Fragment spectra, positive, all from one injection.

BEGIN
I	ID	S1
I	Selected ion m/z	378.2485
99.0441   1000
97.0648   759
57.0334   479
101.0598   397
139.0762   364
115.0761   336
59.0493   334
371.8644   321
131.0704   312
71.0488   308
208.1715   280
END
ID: Tentative composition C18H36NO7+. Estimated probability 0.59. The spectrum may be mixed. Retention time: 3.0 min. CE 30.
Annotated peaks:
- 131.0704: C6H11O3+
- 115.0761: C6H11O2+
- 101.0598: C5H9O2+
- 99.0441: C5H7O2+
- 97.0648: C6H9O+
- 71.0488: C4H7O+
- 59.0493: C3H7O+
- 57.0334: C3H5O+

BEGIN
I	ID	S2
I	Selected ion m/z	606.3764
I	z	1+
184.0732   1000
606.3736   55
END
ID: A weak lead: PC 22:2;O, C30H56NO9P, [M+H]+. Estimated probability 0.56. Retention time: 3.0 min. CE 30.
Annotated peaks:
- 606.3736: precursor
- 184.0732: C5H15NO4P+

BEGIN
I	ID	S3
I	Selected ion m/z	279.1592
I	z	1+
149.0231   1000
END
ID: Ion C16H23O4+, likely [M+H]+ of C16H22O4; structure open. Class: Benzene and substituted derivatives. Estimated probability 0.73. Retention time: 3.0 min. CE 30.
Annotated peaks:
- 149.0231: C8H5O3+
Structure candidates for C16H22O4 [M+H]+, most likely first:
- Diisobutyl phthalate, CC(C)COC(=O)c1ccccc1C(=O)OCC(C)C (26%)
- Dibutyl phthalate, CCCCOC(=O)c1ccccc1C(=O)OCCCC (11%)
- something else (63%)

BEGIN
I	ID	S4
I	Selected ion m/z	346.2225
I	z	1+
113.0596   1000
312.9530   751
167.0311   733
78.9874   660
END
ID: Tentative composition C17H32NO6+. This scan alone may not settle the call. Some main peaks are unassigned, so the spectrum may be mixed. Retention time: 3.0 min. CE 30.

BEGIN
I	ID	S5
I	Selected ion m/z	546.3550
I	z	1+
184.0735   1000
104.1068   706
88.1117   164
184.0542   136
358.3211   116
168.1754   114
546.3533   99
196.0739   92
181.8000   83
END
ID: Tentative composition C28H53NO7P+. Class: Glycerophospholipids. Estimated probability 0.90. The spectrum may be mixed. Retention time: 3.0 min. CE 30.
Annotated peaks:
- 546.3533: precursor
- 196.0739: C6H15NO4P+
- 184.0735: C5H15NO4P+
- 104.1068: C5H14NO+
- 88.1117: C5H14N+

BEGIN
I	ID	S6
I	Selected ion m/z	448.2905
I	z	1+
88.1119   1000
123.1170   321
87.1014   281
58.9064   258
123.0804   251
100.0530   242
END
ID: Candidate ion formulas, none certain: C22H42NO8+ 0.52. Under C22H42NO8+: assigned ions: 123.1170 C9H15+, 123.0804 C8H11O+. The spectrum may be mixed. Retention time: 3.0 min. CE 30.

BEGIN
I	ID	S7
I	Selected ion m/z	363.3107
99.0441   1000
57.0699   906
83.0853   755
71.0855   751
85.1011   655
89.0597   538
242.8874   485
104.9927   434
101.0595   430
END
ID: Tentative composition C20H43O5+. Estimated probability 0.69. The spectrum may be mixed. Retention time: 3.0 min. CE 30.
Annotated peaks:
- 101.0595: C5H9O2+
- 99.0441: C5H7O2+
- 85.1011: C6H13+
- 83.0853: C6H11+
- 71.0855: C5H11+
- 57.0699: C4H9+

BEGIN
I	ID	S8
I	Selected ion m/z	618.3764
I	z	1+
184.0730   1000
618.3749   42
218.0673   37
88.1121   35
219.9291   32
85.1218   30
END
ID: Tentative composition C31H57NO9P+. Class: Glycerophospholipids. Estimated probability 0.64. Retention time: 3.0 min. CE 30.
Annotated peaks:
- 618.3749: precursor
- 184.0730: C5H15NO4P+

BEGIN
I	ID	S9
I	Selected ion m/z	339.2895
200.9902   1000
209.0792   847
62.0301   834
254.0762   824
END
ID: The ion is C21H39O3+. This scan alone may not settle the call. Some main peaks are unassigned, so the spectrum may be mixed. The spectrum may be mixed. Retention time: 3.0 min. CE 30.

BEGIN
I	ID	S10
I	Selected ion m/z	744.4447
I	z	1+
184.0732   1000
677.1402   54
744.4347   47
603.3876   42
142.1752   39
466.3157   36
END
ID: Candidate ion formulas, none certain: C38H67NO11P+ 0.40; C39H67ClNO10+ 0.09. Retention time: 3.0 min. CE 30.

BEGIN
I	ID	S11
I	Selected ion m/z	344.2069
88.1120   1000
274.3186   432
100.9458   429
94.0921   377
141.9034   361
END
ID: Tentative composition C17H30NO6+. This ion alone may not settle the call. Some main peaks are unassigned, so the spectrum may be mixed. The spectrum may be mixed. Retention time: 3.0 min. CE 30.

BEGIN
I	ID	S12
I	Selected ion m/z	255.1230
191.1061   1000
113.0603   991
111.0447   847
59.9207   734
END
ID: The ion is C13H19O5+. This scan alone may not settle the call. Estimated probability 0.91. The spectrum may be mixed. Retention time: 3.0 min. CE 30.
Annotated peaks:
- 191.1061: C12H15O2+
- 113.0603: C6H9O2+
- 111.0447: C6H7O2+

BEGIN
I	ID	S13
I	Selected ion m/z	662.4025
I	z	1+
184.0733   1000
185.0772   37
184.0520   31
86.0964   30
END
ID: Ion C33H61NO10P+, likely [M+H]+ of C33H60NO10P; structure open. Class: Glycerophospholipids. Estimated probability 0.90. Retention time: 3.0 min. CE 30.
Annotated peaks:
- 184.0733: C5H15NO4P+

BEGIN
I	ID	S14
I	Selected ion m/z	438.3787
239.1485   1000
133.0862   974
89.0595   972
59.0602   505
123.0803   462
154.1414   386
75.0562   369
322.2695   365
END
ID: Ion C23H52NO6+, likely [M+NH4]+ of C23H48O6; structure open. Class: Organooxygen compounds. This scan alone may not settle the call. Estimated probability 0.92. The spectrum may be mixed. Retention time: 3.0 min. CE 30.
Annotated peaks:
- 239.1485: C10H23O6+
- 123.0803: C8H11O+
Structure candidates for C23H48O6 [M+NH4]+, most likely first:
- 2-[2-[2-[2-(2-tridecoxyethoxy)ethoxy]ethoxy]ethoxy]ethanol, CCCCCCCCCCCCCOCCOCCOCCOCCOCCO (30%)
- something else (70%)

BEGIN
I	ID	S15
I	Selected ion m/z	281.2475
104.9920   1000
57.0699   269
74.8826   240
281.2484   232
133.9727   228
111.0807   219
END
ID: Tentative composition C18H33O2+. This scan alone may not settle the call. Some main peaks are unassigned, so the spectrum may be mixed. The spectrum may be mixed. Retention time: 3.0 min. CE 30.

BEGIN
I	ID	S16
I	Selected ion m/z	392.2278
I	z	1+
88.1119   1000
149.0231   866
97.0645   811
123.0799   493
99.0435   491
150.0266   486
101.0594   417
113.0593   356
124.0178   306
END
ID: Tentative composition C18H34NO8+. This scan alone may not settle the call. Estimated probability 0.73. The spectrum may be mixed. Retention time: 3.0 min. CE 30.
Annotated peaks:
- 149.0231: C8H5O3+
- 123.0799: C8H11O+
- 113.0593: C6H9O2+
- 101.0594: C5H9O2+
- 99.0435: C5H7O2+
- 97.0645: C6H9O+
- 88.1119: C5H14N+

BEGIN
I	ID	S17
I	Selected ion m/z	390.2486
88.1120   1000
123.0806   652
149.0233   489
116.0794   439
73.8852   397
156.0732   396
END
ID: Tentative composition C19H36NO7+. This scan alone may not settle the call. Estimated probability 0.73. Retention time: 3.0 min. CE 30.
Annotated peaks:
- 149.0233: C8H5O3+
- 123.0806: C8H11O+
- 88.1120: C5H14N+

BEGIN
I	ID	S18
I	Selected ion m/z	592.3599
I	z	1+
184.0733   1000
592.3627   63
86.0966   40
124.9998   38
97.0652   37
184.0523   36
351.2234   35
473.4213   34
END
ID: Tentative composition C29H55NO9P+. This scan alone may not settle the call. Estimated probability 0.70. Retention time: 3.0 min. CE 30.
Annotated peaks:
- 592.3627: precursor
- 184.0733: C5H15NO4P+

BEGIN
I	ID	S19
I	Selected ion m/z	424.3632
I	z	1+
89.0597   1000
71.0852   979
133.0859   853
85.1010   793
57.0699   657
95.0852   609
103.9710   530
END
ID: [M+NH4]+ of C22H46O6; probably Laureth-5, CCCCCCCCCCCCOCCOCCOCCOCCOCCO or a near isomer. Class: Organooxygen compounds. Estimated probability 0.71. The spectrum may be mixed. Retention time: 3.0 min. CE 30.
Annotated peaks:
- 95.0852: C7H11+
- 85.1010: C6H13+
- 71.0852: C5H11+
- 57.0699: C4H9+
Structure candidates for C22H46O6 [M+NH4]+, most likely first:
- Laureth-5, CCCCCCCCCCCCOCCOCCOCCOCCOCCO (71%)
- something else (29%)

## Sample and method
Source: Caenorhabditis elegans
Instrument: Thermo Orbitrap ID-X Tribrid
Sample: medium: NGM plates with OP50, 51 mM NaCl; time: day 1 adult; material: whole worms (day 1 adults); method: positive mode lipidomics, C18; genotype: osm-8(dr170) mutant; sample source: C.Elegans tissue
Study: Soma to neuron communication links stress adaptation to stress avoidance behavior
